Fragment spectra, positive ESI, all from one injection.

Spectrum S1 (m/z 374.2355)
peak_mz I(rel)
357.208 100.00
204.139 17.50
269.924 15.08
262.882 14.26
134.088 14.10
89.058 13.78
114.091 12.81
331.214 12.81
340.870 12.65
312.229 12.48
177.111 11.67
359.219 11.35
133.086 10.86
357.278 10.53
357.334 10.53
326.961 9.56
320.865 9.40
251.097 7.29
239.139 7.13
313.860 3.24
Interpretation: Ion formula C15H36NO9+; adduct and structure open. A better scan would help confirm this. Elutes at 2.3 min.

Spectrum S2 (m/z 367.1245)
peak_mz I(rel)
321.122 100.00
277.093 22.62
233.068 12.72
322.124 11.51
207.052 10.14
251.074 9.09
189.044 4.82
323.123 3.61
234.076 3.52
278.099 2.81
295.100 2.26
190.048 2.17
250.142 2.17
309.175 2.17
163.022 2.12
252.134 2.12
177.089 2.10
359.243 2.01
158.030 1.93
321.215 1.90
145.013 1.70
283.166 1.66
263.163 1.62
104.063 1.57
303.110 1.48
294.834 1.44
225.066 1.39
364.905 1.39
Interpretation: Formula candidates: C15H19N4O7+, score 0.26; C18H18F3N2O3+, score 0.09. Mass differences fit CH2O2 to 321.122. Elutes at 2.1 min.

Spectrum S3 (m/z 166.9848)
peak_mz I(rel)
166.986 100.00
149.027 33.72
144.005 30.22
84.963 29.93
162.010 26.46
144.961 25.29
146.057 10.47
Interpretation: Reads as inorganic or metal-containing ion. A better scan would help confirm this. Elutes at 1.9 min.

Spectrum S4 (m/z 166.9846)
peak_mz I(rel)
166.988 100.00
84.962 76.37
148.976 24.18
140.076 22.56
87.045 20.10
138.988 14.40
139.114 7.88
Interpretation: Reads as inorganic or metal-containing ion. A better scan would help confirm this. Elutes at 2.0 min.

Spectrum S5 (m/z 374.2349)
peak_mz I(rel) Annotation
357.216 100.00 C15H33O9+ (loss of NH3)
177.112 19.68 C8H17O4+
257.081 8.57
295.182 8.57
195.120 8.49
263.024 8.25
283.064 7.92
358.258 6.20
89.062 6.12
372.303 5.80
296.178 5.55
315.882 5.06
273.842 4.98
339.199 4.98 C15H31O8+ (loss of H2O + NH3)
216.098 4.82
340.171 4.73
265.751 4.57
358.222 4.16
338.884 3.92
257.045 3.35
342.191 3.02
374.236 3.02 precursor
217.219 2.94
217.028 2.78
99.042 1.96
134.134 1.80
Interpretation: C15H36NO9+; most likely C15H32O9 as [M+NH4]+. No structure assigned. A better scan would help confirm this. Elutes at 2.2 min.
Ranked candidates for C15H32O9 [M+NH4]+: OCCOCCOCCOCCOCC(O)COCCOCCO (in silico) 0.05 | 1,3-bis[2-[2-(2-hydroxyethoxy)ethoxy]ethoxy]propan-2-ol, OCCOCCOCCOCC(O)COCCOCCOCCO 0.04 | OCCOCCOCCOCCOCCOCC(O)COCCO (in silico) 0.03 | none of these 0.88

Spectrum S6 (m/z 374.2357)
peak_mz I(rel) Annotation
357.211 100.00 C15H33O9+ (loss of NH3)
145.083 23.54
101.060 15.61 C5H9O2+
358.216 14.21
235.169 12.90
151.093 11.50
361.072 11.28
357.118 10.19
274.941 9.76
135.092 9.55
346.387 8.68
313.178 7.81
374.235 7.81 precursor
359.209 7.37
327.136 7.27
271.886 6.84
369.881 6.73
352.116 5.75
311.190 5.53
357.919 4.77
359.270 4.45
316.160 4.34 C11H26NO9+ (loss of C4H10)
358.039 2.82
357.988 2.28
288.783 1.95
Interpretation: C15H36NO9+; most likely C15H32O9 as [M+NH4]+. No structure assigned. Class: Glycerolipids. A better scan would help confirm this. Elutes at 2.2 min.
Ranked candidates for C15H32O9 [M+NH4]+: OCCOCCOCCOCCOCC(O)COCCOCCO (in silico) 0.05 | 1,3-bis[2-[2-(2-hydroxyethoxy)ethoxy]ethoxy]propan-2-ol, OCCOCCOCCOCC(O)COCCOCCOCCO 0.04 | OCCOCCOCCOCCOCCOCC(O)COCCO (in silico) 0.03 | none of these 0.88

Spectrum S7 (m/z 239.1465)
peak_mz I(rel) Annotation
239.148 100.00 precursor
133.086 54.20 C6H13O3+
89.059 15.33 C4H9O2+
177.110 5.99
151.105 4.69
195.123 3.92 C8H19O5+ (loss of C2H4O)
179.985 2.60
191.940 2.54
91.077 2.30
178.110 2.20
89.021 2.04
96.079 1.85
223.117 1.46
134.094 1.01
Interpretation: Likely pentaethylene glycol, OCCOCCOCCOCCOCCO (C10H22O6, [M+H]+). Class: Organooxygen compounds. A better scan would help confirm this. Elutes at 1.8 min.
Ranked candidates for C10H22O6 [M+H]+: pentaethylene glycol, OCCOCCOCCOCCOCCO 0.82 | none of these 0.18

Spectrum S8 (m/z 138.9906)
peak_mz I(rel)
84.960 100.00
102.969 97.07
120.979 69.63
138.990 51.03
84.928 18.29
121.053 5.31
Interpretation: Reads as calcium adduct ion (CaCH7O5+). Elutes at 2.0 min.

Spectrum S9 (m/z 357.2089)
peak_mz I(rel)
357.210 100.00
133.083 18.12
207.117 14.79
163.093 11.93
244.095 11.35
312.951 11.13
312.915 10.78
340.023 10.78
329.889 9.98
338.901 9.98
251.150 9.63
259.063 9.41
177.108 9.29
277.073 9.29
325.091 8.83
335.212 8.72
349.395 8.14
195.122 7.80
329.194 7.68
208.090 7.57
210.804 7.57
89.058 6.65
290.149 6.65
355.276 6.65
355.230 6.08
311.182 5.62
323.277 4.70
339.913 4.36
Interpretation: Tentative composition C15H33O9+. A better scan would help confirm this. Elutes at 2.3 min.

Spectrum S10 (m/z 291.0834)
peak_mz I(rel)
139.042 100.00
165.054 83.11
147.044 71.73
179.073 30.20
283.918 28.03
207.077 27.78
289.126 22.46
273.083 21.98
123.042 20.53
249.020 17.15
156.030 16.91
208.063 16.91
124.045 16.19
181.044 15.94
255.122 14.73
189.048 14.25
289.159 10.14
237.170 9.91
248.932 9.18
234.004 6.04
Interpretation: Ion formula C15H15O6+; adduct and structure open. A better scan would help confirm this. Much of the strong signal is not assigned to this ion. Elutes at 2.1 min.

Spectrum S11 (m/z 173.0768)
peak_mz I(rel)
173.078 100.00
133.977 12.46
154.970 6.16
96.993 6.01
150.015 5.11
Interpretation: Tentative composition C6H14NaO4+. Another ion of the same compound would help confirm this. Elutes at 1.8 min.

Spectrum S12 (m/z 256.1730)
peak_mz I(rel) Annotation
239.148 100.00 C10H23O6+ (loss of NH3)
133.085 13.54 C6H13O3+
240.150 13.35
89.060 6.20 C4H9O2+
177.110 4.68
241.160 1.66
236.958 1.65
139.052 1.39
239.188 1.37
151.101 1.29
242.921 1.08
Interpretation: Likely pentaethylene glycol, OCCOCCOCCOCCOCCO (C10H22O6, [M+NH4]+). Class: Organooxygen compounds. Elutes at 1.8 min.
Ranked candidates for C10H22O6 [M+NH4]+: pentaethylene glycol, OCCOCCOCCOCCOCCO 0.88 | none of these 0.12

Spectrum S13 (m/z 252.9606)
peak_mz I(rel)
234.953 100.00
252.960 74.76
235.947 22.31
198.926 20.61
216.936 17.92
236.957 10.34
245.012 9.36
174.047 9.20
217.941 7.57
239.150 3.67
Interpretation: Reads as inorganic or metal-containing ion. Elutes at 1.7 min.

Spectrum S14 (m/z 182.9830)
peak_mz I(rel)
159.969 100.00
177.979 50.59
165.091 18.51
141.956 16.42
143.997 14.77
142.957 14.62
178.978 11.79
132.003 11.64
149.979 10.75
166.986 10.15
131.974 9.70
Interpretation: Reads as inorganic or metal-containing ion. Elutes at 1.9 min.

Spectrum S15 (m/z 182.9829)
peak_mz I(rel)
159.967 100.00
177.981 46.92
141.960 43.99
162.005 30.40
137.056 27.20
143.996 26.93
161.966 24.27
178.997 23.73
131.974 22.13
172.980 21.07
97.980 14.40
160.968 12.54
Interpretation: Reads as inorganic or metal-containing ion. A better scan would help confirm this. Elutes at 2.0 min.

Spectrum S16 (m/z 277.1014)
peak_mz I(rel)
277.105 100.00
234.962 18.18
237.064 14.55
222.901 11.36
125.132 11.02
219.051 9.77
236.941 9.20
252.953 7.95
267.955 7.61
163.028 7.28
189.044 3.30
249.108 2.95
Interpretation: Mass differences fit CO to 249.108. Fragments with one fitting formula: 125.132 C9H17+. Elutes at 1.8 min.

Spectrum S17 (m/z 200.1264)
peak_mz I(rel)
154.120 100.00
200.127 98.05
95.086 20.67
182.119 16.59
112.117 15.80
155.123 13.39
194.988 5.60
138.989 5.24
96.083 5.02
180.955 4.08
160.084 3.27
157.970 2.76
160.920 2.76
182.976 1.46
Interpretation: Tentative composition C10H18NO3+. A better scan would help confirm this. Elutes at 2.1 min.

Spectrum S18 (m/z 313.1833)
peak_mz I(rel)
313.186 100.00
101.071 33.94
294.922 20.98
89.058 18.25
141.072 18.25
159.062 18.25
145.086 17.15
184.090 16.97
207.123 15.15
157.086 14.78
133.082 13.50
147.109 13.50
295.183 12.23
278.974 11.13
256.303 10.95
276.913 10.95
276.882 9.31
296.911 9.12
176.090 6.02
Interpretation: Tentative composition C13H29O8+. A better scan would help confirm this. Much of the strong signal is not assigned to this ion. Elutes at 2.0 min.

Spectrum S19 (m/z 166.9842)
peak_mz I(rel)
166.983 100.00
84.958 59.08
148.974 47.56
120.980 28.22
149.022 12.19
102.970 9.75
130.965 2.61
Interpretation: Reads as inorganic or metal-containing ion. Elutes at 1.8 min.

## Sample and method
Sample origin: Homo sapiens
Acquired on: maXis
Preparation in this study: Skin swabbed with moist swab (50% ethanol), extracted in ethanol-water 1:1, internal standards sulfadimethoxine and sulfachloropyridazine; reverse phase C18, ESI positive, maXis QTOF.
Clinical group: healthy
Extract: ethanol-water 1:1
Method: C18 reverse phase, ESI positive, maXis
Material: facial skin swab
Data set: Shiseido skin samples
Tags: skin, beauty products
